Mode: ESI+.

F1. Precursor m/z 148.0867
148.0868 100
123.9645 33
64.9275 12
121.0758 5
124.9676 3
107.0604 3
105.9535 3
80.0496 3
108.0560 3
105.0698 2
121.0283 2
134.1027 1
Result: C8H10N3+; most likely C8H9N3 as [M+H]+. No structure assigned. Elutes at 571 s.

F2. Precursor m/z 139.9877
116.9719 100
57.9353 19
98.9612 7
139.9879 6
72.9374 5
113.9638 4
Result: Reads as inorganic or metal-containing ion. Elutes at 572 s.

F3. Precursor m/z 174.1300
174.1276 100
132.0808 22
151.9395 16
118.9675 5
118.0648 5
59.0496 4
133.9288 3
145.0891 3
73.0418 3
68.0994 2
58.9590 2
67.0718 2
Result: No confident formula. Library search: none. Elutes at 574 s.

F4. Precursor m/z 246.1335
246.1333 100 C11H20NO5+ precursor
84.0807 24 C5H10N+
228.1236 12 C11H18NO4+ (loss of H2O)
156.1012 9 C8H14NO2+ (loss of C3H6O3)
53.0531 5
Result: Best ion formula, uncertain: C11H20NO5+. This scan alone may not settle the call. Elutes at 574 s.

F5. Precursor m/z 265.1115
149.0822 100 C7H9N4+
265.1125 66 C12H17N4OS+ precursor
122.0719 46 C6H8N3+ (*Cc1cnc(C)nc1N)
144.0479 29 C6H10NOS+
81.0448 12 C4H5N2+
150.0895 10
251.0166 7
91.9147 6
Result: [M]+ of C12H17N4OS, probably Thiamine, Cc1ncc(C[n+]2csc(CCO)c2C)c(N)n1. Likely class: Diazines. Elutes at 575 s.
Candidates, with the chance of each: Thiamine, Cc1ncc(C[n+]2csc(CCO)c2C)c(N)n1 as [M]+: 80% | Cc1nc(N)cc(C[n+]2csc(CCO)c2C)n1 as [M]+: 7% | CC1=C(CCO)SC2Nc3nc(C)ncc3CN12 as [M+H]+: 4% | other: 9%

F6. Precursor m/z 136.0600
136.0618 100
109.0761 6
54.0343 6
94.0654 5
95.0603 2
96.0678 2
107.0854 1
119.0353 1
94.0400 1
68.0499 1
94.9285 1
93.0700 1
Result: Small ions: 119.0353 C5H3N4+, 94.0400 C4H4N3+, 68.0499 C4H6N+. No confident formula. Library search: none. Elutes at 576 s.

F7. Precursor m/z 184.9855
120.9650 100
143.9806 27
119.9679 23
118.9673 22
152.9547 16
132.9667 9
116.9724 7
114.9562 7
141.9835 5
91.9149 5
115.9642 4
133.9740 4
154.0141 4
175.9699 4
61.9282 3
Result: Reads as inorganic or metal-containing ion. Elutes at 576 s.

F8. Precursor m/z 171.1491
171.1495 100 C9H19N2O+ precursor
89.0710 86 C3H9N2O+ (loss of C6H10)
72.0447 66 C3H6NO+ (loss of C6H13N)
152.0708 47
83.0857 20 C6H11+ (loss of C3H8N2O)
134.0601 15
153.0737 13
116.9718 11
93.0576 4
55.0546 3
92.0496 2
155.8017 2
100.1354 2
146.0070 2
81.0651 2
Result: [M+H]+ of C9H18N2O; best candidate, uncertain: 3-Cyclohexyl-1,1-dimethylurea, CN(C)C(=O)NC1CCCCC1. Elutes at 577 s.
Candidates for C9H18N2O [M+H]+, with the chance of each: 3-Cyclohexyl-1,1-dimethylurea, CN(C)C(=O)NC1CCCCC1: 68% | other: 32%

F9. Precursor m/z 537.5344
282.2787 100 C18H36NO+
281.2954 28 C18H37N2+
299.3063 22 C18H39N2O+
516.4939 6
141.1081 6
Result: [M+H]+ of C34H68N2O2; probably N-[2-(hexadecanoylamino)ethyl]hexadecanamide, CCCCCCCCCCCCCCCC(=O)NCCNC(=O)CCCCCCCCCCCCCCC or a near isomer. Elutes at 578 s.
Candidates for C34H68N2O2 [M+H]+, with the chance of each: N-[2-(hexadecanoylamino)ethyl]hexadecanamide, CCCCCCCCCCCCCCCC(=O)NCCNC(=O)CCCCCCCCCCCCCCC: 72% | 2-hexyl-N-[2-(2-hexyldecanoylamino)ethyl]decanamide, CCCCCCCCC(CCCCCC)C(=O)NCCNC(=O)C(CCCCCC)CCCCCCCC: 4% | other: 24%

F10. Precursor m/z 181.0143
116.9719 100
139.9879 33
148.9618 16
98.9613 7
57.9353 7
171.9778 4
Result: Reads as inorganic or metal-containing ion. Elutes at 579 s.

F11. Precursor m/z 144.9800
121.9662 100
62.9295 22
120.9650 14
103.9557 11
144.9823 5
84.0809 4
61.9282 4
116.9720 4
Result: Reads as inorganic or metal-containing ion. Elutes at 583 s.

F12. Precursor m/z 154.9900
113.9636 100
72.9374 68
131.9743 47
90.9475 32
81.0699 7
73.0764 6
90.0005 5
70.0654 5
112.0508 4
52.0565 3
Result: Reads as inorganic or metal-containing ion. Elutes at 583 s.

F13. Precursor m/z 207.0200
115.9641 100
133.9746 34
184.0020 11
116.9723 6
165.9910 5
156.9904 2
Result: Reads as inorganic or metal-containing ion. This scan alone may not settle the call. Elutes at 593 s.

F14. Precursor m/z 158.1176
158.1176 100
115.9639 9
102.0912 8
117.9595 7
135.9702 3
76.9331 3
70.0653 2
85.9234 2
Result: Best ion formula, uncertain: C8H16NO2+. Elutes at 593 s.

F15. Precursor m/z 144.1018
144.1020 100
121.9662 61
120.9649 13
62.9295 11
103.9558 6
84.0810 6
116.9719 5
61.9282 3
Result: Best ion formula, uncertain: C7H14NO2+. Elutes at 594 s.

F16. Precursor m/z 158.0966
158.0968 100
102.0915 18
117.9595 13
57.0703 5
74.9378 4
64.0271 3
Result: Reads as inorganic or metal-containing ion. This scan alone may not settle the call. Elutes at 599 s.

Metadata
Source given for the study: C57BL/6N
MS platform: Q Exactive
Preparation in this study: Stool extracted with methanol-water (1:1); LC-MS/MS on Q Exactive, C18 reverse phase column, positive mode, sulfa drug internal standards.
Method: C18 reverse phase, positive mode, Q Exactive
Extract: methanol-water (1:1)
Material: control food
Latitude and longitude as deposited: 42.06 N, 87.67 W
Time: surgery
Project: ONR Primary - Stool
MassIVE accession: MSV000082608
